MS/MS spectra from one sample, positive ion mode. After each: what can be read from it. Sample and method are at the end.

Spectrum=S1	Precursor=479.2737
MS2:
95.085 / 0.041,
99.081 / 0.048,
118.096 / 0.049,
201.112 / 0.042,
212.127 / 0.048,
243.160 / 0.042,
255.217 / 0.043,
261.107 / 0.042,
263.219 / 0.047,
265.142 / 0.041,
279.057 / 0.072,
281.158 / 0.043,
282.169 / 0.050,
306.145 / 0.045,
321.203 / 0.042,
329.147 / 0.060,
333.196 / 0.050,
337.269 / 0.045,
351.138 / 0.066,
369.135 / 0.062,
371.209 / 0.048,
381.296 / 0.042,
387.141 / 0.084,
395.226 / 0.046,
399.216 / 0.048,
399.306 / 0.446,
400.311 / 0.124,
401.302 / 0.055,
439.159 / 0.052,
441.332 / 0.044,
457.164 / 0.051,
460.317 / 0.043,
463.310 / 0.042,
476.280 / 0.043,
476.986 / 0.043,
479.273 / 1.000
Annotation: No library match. Formula: undetermined. Losses from the precursor: HPO3 to 399.306. Small ions: 99.081 C6H11O+, 95.085 C7H11+. Observed at 361 s.

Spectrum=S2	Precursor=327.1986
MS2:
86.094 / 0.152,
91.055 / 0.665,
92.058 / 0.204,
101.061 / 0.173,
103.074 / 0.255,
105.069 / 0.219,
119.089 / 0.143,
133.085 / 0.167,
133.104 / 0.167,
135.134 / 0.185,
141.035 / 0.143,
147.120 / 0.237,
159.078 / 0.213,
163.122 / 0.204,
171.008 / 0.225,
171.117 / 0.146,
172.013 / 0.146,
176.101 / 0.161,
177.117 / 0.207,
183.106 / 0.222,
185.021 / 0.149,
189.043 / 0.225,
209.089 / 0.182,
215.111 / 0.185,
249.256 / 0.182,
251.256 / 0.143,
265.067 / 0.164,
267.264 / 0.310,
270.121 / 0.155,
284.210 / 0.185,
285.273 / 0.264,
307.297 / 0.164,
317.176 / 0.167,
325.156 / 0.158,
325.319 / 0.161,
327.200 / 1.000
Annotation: Ion formula probably C18H31O3S+. Observed at 375 s.

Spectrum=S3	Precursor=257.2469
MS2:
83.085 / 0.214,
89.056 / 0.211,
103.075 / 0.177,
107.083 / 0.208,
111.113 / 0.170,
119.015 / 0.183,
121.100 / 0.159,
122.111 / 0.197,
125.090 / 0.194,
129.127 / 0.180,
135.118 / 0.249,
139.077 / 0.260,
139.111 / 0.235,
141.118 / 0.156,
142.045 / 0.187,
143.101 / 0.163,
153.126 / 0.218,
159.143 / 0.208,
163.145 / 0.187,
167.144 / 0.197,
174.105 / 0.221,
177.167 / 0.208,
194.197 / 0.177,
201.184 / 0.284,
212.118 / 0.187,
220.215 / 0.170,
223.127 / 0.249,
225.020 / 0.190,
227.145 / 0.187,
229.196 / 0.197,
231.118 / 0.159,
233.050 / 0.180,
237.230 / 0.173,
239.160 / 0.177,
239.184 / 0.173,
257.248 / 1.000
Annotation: Ion formula probably C16H33O2+. Some main peaks are unassigned, so the spectrum may be mixed. Observed at 364 s.

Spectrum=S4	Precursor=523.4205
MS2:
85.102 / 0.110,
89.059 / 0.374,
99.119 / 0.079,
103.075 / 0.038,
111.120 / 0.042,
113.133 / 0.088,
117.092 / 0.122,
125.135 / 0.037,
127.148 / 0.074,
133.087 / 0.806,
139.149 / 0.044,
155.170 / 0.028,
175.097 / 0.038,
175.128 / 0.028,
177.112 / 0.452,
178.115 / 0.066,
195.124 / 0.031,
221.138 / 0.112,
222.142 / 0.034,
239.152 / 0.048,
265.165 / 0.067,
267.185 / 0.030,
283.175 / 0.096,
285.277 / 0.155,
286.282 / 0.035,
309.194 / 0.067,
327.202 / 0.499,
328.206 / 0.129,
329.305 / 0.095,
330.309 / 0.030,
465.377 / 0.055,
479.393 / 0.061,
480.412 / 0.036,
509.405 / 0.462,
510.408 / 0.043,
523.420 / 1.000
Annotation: C28H59O8+; most likely C28H58O8 as [M+H]+. No structure assigned. Observed at 423 s.
Peak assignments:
- 523.420: C28H59O8+ precursor
- 509.405: C27H57O8+
- 479.393: C26H55O7+
- 465.377: C25H53O7+
- 329.305: C20H41O3+
- 327.202: C14H31O8+
- 283.175: C12H27O7+
- 265.165: C12H25O6+
- 175.097: C8H15O4+
- 127.148: C9H19+
- 117.092: C6H13O2+
- 113.133: C8H17+
- 103.075: C5H11O2+
Candidates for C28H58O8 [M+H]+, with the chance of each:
- CCCCCCCCCCCCCCOCCOCCOCCOCCOCCOCCOCCO (0.27)
- something else (0.73)

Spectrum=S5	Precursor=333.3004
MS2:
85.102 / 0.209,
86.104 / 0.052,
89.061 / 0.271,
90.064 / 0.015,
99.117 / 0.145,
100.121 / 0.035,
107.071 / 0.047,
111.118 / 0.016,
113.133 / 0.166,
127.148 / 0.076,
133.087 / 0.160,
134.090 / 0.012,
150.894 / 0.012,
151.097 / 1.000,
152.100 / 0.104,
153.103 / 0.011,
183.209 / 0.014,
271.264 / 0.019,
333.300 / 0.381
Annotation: Tentatively 2-[2-(2-tridecoxyethoxy)ethoxy]ethanol, CCCCCCCCCCCCCOCCOCCOCCO or a related isomer (C19H40O4, [M+H]+). Class: Organooxygen compounds. Observed at 411 s.
Peak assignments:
- 333.300: C19H41O4+ precursor
- 151.097: C6H15O4+
- 127.148: C9H19+
- 113.133: C8H17+
- 107.071: C4H11O3+
- 99.117: C7H15+
- 85.102: C6H13+
Candidates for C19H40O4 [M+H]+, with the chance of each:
- 2-[2-(2-tridecoxyethoxy)ethoxy]ethanol, CCCCCCCCCCCCCOCCOCCOCCO (0.41)
- something else (0.59)

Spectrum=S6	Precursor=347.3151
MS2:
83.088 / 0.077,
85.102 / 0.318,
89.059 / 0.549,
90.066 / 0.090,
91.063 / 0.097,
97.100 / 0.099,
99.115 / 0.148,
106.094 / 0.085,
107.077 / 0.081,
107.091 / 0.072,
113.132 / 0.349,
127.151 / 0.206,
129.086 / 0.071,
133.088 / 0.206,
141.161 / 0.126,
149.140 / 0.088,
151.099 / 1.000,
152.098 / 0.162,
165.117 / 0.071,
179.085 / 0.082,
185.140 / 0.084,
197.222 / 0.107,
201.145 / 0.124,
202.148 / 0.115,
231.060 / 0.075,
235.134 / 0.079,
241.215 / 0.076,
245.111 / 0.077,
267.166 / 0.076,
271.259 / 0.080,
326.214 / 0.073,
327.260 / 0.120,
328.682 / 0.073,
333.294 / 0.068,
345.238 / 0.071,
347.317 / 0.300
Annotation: C20H43O4+; most likely C20H42O4 as [M+H]+. No structure assigned. Some main peaks are unassigned, so the spectrum may be mixed. Observed at 433 s.

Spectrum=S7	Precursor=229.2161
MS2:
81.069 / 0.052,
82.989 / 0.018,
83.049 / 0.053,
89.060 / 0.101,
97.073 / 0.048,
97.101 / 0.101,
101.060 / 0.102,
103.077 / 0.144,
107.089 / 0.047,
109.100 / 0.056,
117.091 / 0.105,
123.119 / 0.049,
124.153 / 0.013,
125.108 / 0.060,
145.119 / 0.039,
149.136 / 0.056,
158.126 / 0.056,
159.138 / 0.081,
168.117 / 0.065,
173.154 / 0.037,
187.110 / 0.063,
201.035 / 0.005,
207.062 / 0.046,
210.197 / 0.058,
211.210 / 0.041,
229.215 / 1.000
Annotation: Ion formula C14H29O2+; adduct and structure open. Observed at 432 s.

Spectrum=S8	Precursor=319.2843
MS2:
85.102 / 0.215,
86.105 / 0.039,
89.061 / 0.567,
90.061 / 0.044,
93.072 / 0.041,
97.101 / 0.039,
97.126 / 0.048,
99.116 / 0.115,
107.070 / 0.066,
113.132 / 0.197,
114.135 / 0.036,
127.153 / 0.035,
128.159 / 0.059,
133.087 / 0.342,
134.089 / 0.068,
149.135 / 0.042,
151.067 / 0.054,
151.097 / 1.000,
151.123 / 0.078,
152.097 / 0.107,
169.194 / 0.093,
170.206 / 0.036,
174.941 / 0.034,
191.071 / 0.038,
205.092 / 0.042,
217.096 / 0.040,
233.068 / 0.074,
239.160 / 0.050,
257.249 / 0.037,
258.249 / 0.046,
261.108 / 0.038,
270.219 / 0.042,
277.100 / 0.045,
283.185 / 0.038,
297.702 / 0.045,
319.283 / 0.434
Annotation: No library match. Formula: undetermined. Small ions: 169.194 C12H25+, 151.123 C9H15N2+, 113.132 C8H17+, 107.070 C4H11O3+, 99.116 C7H15+, 85.102 C6H13+. Observed at 400 s.

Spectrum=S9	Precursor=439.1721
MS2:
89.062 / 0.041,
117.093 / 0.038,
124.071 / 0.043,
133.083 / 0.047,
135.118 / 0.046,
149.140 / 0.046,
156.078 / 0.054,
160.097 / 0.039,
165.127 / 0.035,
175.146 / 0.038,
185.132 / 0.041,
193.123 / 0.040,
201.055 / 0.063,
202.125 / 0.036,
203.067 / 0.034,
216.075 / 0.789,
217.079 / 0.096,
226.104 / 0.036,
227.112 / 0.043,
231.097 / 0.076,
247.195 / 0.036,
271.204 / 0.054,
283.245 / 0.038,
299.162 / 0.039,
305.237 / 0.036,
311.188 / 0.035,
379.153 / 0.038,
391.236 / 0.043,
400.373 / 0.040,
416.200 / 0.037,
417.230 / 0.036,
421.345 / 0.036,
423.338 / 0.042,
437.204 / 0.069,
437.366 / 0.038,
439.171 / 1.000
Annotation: C23H28NaO7+; most likely C23H28O7 as [M+Na]+. No structure assigned. Observed at 360 s.
Peak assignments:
- 439.171: C23H28NaO7+ precursor
- 379.153: C21H24NaO5+
- 299.162: C17H24NaO3+
- 227.112: C8H19O7+
- 216.075: C11H13NaO3+•
- 203.067: C10H12NaO3+
- 201.055: C12H9O3+
- 193.123: C12H17O2+
- 185.132: C14H17+
- 165.127: C11H17O+
Candidates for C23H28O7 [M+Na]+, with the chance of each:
- C=CCc1cc(OC)c(OC(C)C(O)c2ccc(OC(C)=O)c(OC)c2)c(OC)c1 (in silico) (0.13)
- C=CCc1cc(OC)c(OC(C)C(=O)c2cc(OC)c(OC)c(OC)c2)c(OC)c1 (0.05)
- CC=Cc1cc(OC)c(OC(C)C(=O)c2cc(OC)c(OC)c(OC)c2)c(OC)c1 (0.05)
- something else (0.77)

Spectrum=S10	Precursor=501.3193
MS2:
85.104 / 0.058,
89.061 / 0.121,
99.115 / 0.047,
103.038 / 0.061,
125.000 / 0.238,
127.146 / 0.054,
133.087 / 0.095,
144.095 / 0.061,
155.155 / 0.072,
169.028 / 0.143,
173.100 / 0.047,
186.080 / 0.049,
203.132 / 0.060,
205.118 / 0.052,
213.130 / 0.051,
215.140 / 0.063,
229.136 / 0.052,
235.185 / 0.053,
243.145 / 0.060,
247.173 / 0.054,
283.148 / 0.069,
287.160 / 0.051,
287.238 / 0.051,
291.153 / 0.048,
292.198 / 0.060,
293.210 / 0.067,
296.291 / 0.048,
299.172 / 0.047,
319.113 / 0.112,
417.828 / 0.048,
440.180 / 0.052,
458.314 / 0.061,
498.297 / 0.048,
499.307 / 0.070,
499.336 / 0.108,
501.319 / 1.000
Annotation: Ion formula probably C23H50O9P+. Another ion of the same compound would help confirm this. Observed at 359 s.

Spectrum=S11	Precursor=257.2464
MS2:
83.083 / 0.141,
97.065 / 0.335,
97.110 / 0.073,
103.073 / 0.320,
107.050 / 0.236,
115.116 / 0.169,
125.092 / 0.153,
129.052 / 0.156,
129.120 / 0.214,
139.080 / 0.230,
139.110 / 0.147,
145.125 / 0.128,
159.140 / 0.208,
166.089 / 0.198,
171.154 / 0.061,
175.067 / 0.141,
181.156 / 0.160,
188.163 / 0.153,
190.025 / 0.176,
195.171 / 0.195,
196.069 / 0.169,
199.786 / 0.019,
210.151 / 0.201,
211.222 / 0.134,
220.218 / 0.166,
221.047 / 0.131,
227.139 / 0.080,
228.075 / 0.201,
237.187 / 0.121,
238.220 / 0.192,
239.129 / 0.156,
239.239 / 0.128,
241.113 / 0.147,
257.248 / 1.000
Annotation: Ion formula probably C16H33O2+. A better scan would help confirm this. Some main peaks are unassigned, so the spectrum may be mixed. Observed at 361 s.

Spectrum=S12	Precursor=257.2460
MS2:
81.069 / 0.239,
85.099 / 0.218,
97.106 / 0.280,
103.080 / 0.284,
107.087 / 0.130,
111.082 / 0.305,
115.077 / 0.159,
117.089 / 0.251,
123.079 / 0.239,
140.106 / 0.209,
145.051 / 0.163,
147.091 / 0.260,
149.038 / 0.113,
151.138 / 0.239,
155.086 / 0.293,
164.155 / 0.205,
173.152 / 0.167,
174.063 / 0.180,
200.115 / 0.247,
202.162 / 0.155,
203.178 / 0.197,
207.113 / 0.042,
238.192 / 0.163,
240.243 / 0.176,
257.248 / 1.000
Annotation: Ion formula probably C16H33O2+. A better scan would help confirm this. Some main peaks are unassigned, so the spectrum may be mixed. Observed at 362 s.

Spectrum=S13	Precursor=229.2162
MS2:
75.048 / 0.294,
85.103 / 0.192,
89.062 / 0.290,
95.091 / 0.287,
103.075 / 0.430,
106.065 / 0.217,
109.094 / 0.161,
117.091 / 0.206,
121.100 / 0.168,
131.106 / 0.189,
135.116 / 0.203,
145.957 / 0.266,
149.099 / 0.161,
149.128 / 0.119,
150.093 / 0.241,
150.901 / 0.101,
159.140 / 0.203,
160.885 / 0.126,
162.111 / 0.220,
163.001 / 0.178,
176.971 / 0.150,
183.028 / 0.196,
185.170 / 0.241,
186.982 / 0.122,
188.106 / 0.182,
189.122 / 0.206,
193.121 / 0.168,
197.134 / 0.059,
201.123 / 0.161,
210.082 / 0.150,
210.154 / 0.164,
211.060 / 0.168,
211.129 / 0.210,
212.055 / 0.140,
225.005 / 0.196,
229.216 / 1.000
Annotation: Ion formula probably C14H29O2+. Some main peaks are unassigned, so the spectrum may be mixed. Observed at 435 s.

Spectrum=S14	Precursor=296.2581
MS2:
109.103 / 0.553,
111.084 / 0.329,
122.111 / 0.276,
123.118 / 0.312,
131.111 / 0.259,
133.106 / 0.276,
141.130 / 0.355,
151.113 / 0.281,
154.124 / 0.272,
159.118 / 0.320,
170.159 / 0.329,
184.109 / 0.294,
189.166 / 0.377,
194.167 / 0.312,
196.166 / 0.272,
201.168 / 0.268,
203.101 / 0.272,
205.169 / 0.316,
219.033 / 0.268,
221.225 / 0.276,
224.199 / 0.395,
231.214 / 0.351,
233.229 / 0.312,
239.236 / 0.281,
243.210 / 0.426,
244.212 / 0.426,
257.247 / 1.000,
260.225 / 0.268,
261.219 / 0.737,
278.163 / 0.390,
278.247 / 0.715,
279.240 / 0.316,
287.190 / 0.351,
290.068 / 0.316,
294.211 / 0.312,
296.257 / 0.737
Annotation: Ion formula C18H34NO2+; adduct and structure open. Observed at 365 s.

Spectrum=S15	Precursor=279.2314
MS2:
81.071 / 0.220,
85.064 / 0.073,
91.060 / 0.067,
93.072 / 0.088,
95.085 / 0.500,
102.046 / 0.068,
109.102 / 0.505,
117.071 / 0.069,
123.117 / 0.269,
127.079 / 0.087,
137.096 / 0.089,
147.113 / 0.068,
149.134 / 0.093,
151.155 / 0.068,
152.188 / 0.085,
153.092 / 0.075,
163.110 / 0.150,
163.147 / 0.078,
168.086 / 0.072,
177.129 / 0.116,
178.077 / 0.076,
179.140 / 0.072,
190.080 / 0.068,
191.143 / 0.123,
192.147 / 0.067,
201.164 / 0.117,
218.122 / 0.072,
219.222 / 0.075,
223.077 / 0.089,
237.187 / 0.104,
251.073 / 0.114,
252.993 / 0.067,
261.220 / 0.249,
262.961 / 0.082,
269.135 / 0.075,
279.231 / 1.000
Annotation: Ion formula C18H31O2+; adduct and structure open. Observed at 366 s.

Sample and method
Organism or sample type: Homo sapiens
Instrument: maXis
Preparation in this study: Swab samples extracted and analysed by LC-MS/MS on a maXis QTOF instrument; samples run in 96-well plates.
Material: skin of right hand
Data set: Amazon skin and environmental samples
